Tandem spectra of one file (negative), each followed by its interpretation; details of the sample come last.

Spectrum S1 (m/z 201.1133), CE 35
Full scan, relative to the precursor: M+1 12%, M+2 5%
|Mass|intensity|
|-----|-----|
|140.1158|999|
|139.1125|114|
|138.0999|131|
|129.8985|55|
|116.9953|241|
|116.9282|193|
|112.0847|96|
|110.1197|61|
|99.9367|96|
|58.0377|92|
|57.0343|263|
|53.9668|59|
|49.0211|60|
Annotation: Ion formula probably C10H17O4-. Much of the strong signal is not assigned to this ion. It comes off at 698 s.

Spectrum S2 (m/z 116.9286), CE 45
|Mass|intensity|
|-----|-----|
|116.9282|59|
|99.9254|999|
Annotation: Reads as inorganic or metal-containing ion. This scan alone may not settle the call. It comes off at 699 s.

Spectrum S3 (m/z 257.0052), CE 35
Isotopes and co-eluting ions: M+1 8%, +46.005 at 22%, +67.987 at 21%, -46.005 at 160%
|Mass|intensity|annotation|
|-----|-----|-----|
|241.7771|58||
|213.1491|72||
|196.9840|61|C4F7O- (C2H4O2 lost)|
|173.0028|104|C5H2F5O- (CH2F2O2 lost)|
|170.9871|143||
|169.8444|57||
|169.1232|90||
|153.0154|75||
|152.9965|466|C5HF4O- (CH3F3O2 lost)|
|143.0122|183|C4H3F4O- (C2HF3O2 lost)|
|142.9920|109|C4F5- (C2H4F2O3 lost)|
|138.9645|112||
|132.9902|291|C5F3O- (CH4F4O2 lost)|
|128.9965|106||
|125.0016|228||
|123.0059|165|C4H2F3O- (C2H2F4O2 lost)|
|116.9282|248||
|104.9954|274|C4F3- (C2H4F4O3 lost)|
|102.9998|999|C4HF2O- (C2H3F5O2 lost)|
|97.0656|70||
|95.0498|74||
|94.9946|231|C2HF2O2- (C4H3F5O lost)|
|93.0011|73||
|92.9954|321|C3F3- (C3H4F4O3 lost)|
|90.9997|262|C3HF2O- (C3H3F5O2 lost)|
|87.0084|399|C3H3O3- (C3HF7 lost)|
|85.0294|92||
|83.0499|103||
|73.0293|154||
|68.9955|180|CF3- (C5H4F4O3 lost)|
|59.0135|201|C2H3O2- (C4HF7O lost)|
|57.0342|229||
Annotation: Ion formula probably C6H4F7O3-. It comes off at 701 s.

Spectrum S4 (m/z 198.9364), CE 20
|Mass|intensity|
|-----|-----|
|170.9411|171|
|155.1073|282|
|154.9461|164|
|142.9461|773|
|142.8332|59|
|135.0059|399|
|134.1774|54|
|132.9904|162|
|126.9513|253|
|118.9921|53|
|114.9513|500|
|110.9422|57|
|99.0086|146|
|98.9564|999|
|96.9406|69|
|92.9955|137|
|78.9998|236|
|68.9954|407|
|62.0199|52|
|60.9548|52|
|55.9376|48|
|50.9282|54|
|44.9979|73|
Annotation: Reads as inorganic or metal-containing ion. This scan alone may not settle the call. The spectrum may be mixed. It comes off at 700 s.

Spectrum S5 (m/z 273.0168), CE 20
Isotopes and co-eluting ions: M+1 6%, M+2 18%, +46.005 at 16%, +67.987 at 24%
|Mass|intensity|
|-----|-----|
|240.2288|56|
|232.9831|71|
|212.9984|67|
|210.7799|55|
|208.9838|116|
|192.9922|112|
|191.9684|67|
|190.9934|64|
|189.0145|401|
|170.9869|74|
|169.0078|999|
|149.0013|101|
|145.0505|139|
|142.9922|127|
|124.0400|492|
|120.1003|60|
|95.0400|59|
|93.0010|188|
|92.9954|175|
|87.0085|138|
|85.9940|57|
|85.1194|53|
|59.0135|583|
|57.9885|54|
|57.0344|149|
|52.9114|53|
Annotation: Unknown. It comes off at 699 s.

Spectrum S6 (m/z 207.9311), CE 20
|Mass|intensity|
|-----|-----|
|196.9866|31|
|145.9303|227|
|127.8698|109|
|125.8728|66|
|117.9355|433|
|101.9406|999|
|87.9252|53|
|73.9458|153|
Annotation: Reads as inorganic or metal-containing ion. It comes off at 700 s.

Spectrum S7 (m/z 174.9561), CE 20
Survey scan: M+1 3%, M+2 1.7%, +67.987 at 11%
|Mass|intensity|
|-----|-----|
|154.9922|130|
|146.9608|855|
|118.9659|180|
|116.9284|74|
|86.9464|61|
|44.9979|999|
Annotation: Reads as inorganic or metal-containing ion. It comes off at 699 s.

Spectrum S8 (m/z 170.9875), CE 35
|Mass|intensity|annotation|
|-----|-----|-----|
|142.9921|105|C4F5- (CO lost)|
|126.8805|105||
|120.9903|138|C4F3O- (CF2 lost)|
|114.9513|144||
|111.0809|53||
|106.8682|65||
|104.9954|939|C4F3- (CF2O lost)|
|103.0395|62||
|102.9999|113||
|101.0042|65||
|99.0810|49||
|92.9954|999|C3F3- (C2F2O lost)|
|87.0048|105||
|82.9935|157|C4FO- (CF4 lost)|
|70.0196|56||
|68.9979|80||
|68.9956|79|CF3- (C4F2O lost)|
|66.9986|92|C4F- (CF4O lost)|
|59.0135|350||
|57.0343|152||
|54.9986|144|C3F- (C2F4O lost)|
|50.0290|56||
|44.9979|111||
|41.0030|119||
Annotation: Ion formula probably C5F5O-. The spectrum may be mixed. It comes off at 701 s.

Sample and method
Sample origin: Homo sapiens
Mass spectrometer: Thermo Orbitrap Fusion Lumos Tribrid
Preparation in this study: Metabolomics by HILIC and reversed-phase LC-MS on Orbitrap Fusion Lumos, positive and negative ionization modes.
Run details: material: CAR-T cells; treatment: rapamycin (mTOR inhibitor); health: leukemia, short-term responder to CD19 CAR T therapy; method: reversed-phase negative mode; outcome: Short term responders
Project: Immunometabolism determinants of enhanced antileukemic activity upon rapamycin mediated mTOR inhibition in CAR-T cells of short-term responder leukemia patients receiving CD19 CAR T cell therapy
